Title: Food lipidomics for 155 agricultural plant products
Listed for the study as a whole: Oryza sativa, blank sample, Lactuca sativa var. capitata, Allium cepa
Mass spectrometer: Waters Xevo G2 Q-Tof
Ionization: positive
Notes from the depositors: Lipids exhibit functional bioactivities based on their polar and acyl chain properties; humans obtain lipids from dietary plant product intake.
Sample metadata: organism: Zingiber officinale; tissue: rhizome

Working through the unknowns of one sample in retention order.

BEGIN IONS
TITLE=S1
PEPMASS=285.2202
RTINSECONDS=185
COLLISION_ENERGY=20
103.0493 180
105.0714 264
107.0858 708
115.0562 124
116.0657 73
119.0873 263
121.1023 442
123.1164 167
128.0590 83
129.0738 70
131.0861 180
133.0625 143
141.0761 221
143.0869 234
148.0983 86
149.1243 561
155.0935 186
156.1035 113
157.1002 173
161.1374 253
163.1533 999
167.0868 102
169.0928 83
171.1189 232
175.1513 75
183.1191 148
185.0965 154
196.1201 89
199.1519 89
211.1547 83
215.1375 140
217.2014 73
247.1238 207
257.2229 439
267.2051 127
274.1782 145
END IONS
Ion formula probably C20H29O+. Much of the strong signal is not assigned to this ion.

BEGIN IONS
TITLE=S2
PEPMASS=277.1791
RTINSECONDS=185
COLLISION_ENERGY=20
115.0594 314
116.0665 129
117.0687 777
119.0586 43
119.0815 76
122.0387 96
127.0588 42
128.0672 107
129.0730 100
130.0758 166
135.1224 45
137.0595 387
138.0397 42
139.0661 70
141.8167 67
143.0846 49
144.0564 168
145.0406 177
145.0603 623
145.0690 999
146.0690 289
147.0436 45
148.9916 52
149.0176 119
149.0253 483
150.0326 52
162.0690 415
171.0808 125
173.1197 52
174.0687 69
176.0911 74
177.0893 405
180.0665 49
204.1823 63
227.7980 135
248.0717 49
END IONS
Ion formula C17H25O3+; adduct and structure open. Much of the strong signal is not assigned to this ion.

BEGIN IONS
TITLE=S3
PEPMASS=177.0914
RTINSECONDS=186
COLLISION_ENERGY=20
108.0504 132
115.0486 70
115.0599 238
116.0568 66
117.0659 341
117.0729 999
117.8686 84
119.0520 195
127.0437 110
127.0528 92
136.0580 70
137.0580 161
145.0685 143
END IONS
Ion formula probably C11H13O2+. May be an in-source fragment. Much of the strong signal is not assigned to this ion.

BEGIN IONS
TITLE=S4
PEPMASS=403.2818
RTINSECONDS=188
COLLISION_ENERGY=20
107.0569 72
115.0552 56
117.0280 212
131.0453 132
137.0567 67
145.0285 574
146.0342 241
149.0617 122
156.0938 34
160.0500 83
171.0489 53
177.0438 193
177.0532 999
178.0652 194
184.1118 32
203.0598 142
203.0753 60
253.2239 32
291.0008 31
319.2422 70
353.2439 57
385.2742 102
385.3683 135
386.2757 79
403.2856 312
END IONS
Losses from the precursor: H2O to 385.2742. Fragments with one fitting formula: 115.0552 C9H7+. Formula: undetermined. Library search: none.

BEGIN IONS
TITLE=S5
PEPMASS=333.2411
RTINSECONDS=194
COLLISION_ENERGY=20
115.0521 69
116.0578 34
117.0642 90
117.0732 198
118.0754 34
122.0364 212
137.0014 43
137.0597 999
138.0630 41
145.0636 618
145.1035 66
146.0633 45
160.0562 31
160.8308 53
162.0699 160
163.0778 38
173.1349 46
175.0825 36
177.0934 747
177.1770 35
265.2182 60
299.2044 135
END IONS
C21H33O3+; most likely C21H32O3 as [M+H]+. No structure assigned. This scan alone may not settle the call. (p = 0.73).
Peak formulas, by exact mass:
  137.0597 C8H9O2+ loss of C13H24O
  145.0636 C10H9O+ loss of C11H24O2
  265.2182 C17H29O2+ loss of C4H4O

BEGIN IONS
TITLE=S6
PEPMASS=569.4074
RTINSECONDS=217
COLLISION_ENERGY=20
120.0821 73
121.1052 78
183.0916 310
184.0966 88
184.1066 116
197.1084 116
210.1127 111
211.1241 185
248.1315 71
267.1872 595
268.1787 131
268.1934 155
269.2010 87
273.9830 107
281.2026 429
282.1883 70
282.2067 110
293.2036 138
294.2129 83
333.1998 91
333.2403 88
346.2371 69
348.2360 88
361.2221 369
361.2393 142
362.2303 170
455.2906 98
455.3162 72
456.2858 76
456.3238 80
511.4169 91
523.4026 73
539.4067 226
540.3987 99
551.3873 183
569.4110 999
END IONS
Losses from the precursor: CH2O2 to 523.4026. Candidate ion formulas, none certain: C33H53N4O4+ 0.13. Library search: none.

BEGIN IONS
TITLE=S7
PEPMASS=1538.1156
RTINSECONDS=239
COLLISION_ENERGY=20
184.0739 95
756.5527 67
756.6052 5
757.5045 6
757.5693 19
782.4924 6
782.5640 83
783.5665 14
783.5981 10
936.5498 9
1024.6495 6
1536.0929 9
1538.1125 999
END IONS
Ion formula C84H160N2NaO16P2+; adduct and structure open. This ion alone may not settle the call.

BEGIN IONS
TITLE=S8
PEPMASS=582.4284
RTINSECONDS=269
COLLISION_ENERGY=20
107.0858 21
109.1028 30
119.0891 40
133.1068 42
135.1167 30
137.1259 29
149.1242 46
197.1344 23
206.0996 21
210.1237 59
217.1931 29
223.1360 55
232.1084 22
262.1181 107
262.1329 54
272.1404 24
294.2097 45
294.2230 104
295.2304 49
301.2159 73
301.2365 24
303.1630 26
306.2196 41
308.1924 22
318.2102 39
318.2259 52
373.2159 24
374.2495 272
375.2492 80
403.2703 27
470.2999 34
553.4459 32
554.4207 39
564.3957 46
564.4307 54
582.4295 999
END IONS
Fragments with one fitting formula: 107.0858 C8H11+. Formula: undetermined. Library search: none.
